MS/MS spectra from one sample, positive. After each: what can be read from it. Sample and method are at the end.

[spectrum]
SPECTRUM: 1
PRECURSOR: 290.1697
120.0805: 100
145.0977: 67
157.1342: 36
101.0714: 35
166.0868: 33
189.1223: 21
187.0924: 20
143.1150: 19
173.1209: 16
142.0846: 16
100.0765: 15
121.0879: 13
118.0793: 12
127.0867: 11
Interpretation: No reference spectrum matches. Tentative formulas, best first: C12H24N3O5+, score 0.16. Fragments with one fitting formula: 101.0714 C4H9N2O+. RT = 0.4 min

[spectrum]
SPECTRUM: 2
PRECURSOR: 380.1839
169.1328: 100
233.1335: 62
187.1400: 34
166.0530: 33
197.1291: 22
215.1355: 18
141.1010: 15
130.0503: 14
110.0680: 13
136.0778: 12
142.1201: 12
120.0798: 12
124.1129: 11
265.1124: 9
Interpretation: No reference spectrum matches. Formula: undetermined. Fragments with one fitting formula: 124.1129 C8H14N+. RT = 0.6 min

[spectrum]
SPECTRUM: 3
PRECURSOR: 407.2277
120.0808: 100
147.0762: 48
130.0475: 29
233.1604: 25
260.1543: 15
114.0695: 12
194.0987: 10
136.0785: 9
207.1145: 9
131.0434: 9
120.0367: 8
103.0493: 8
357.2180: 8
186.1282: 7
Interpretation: Ion formula probably C20H31N4O5+. Estimated probability 0.56. RT = 2.1 min.
Annotated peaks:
  m/z 103.0493 C3H7N2O2+
  m/z 120.0808 C8H10N+
  m/z 131.0434 C4H7N2O3+
  m/z 147.0762 C5H11N2O3+
  m/z 186.1282 C13H16N+
  m/z 233.1604 C9H21N4O3+ (C11H10O2 lost)
Structure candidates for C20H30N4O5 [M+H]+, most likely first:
  Phe-Leu-Gln, CC(C)CC(NC(=O)C(N)Cc1ccccc1)C(=O)NC(CCC(N)=O)C(=O)O 0.34
  Leu-Phe-Gln, CC(C)CC(N)C(=O)NC(Cc1ccccc1)C(=O)NC(CCC(N)=O)C(=O)O 0.06
  Phe-Ile-Gln, CCC(C)C(NC(=O)C(N)Cc1ccccc1)C(=O)NC(CCC(N)=O)C(=O)O 0.03
  not listed 0.57

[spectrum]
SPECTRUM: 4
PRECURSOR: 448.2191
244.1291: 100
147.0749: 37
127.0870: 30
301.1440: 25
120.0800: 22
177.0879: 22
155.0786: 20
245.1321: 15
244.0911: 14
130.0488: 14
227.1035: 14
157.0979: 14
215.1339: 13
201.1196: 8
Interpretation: Likely formula C21H29N5O6 ([M+H]+, ion C21H30N5O6+). Estimated probability 0.72. RT = 2.1 min.
Annotated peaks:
  m/z 120.0800 C8H10N+
  m/z 127.0870 C6H11N2O+
  m/z 130.0488 C5H8NO3+
  m/z 147.0749 C5H11N2O3+
  m/z 157.0979 C7H13N2O2+
  m/z 177.0879 C6H13N2O4+
  m/z 244.0911 C9H14N3O5+
  m/z 244.1291 C10H18N3O4+
Structure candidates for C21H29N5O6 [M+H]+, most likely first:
  NC(=O)CCC(NC(=O)C1CCCN1C(=O)CNC(=O)C(N)Cc1ccccc1)C(=O)O (in silico) 0.14
  NCC(=O)NC(Cc1ccccc1)C(=O)N1CCCC1C(=O)NC(CCC(N)=O)C(=O)O (in silico) 0.04
  not listed 0.82

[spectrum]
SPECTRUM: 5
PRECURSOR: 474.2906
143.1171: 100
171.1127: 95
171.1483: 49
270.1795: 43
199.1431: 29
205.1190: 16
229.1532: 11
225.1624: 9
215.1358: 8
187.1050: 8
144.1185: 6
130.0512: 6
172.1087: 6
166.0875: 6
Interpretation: Likely formula C21H39N5O7 ([M+H]+, ion C21H40N5O7+). Estimated probability 0.84. RT = 2.5 min.
Annotated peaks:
  m/z 130.0512 C5H8NO3+
  m/z 143.1171 C7H15N2O+
  m/z 166.0875 C9H12NO2+
  m/z 171.1127 C8H15N2O2+
  m/z 171.1483 C9H19N2O+
  m/z 199.1431 C10H19N2O2+
  m/z 205.1190 C8H17N2O4+
  m/z 225.1624 C17H21+
  m/z 229.1532 C11H21N2O3+
  m/z 270.1795 C13H24N3O3+

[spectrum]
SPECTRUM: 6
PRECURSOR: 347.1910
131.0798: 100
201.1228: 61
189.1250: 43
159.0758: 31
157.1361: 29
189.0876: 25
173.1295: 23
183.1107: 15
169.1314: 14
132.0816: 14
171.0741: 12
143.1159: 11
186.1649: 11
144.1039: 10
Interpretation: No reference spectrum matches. Formula: undetermined. Fragments with one fitting formula: 131.0798 C5H11N2O2+. RT = 0.9 min

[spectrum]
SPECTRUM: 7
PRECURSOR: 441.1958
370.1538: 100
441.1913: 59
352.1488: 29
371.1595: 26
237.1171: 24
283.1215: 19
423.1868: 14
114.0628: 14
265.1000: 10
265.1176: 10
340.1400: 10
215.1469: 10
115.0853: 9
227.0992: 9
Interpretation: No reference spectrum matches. Formula: undetermined. Neutral losses: H2O to 423.1868. Fragments with one fitting formula: 115.0853 C5H11N2O+. RT = 2.4 min

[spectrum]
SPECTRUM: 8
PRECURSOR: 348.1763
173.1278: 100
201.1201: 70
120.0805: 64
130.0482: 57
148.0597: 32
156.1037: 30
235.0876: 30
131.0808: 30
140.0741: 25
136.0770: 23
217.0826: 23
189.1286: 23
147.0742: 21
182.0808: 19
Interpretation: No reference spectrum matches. Formula: undetermined. Fragments with one fitting formula: 147.0742 C5H11N2O3+. RT = 0.5 min

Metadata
Source given for the study: animalia
Mass spectrometer: maXis
Preparation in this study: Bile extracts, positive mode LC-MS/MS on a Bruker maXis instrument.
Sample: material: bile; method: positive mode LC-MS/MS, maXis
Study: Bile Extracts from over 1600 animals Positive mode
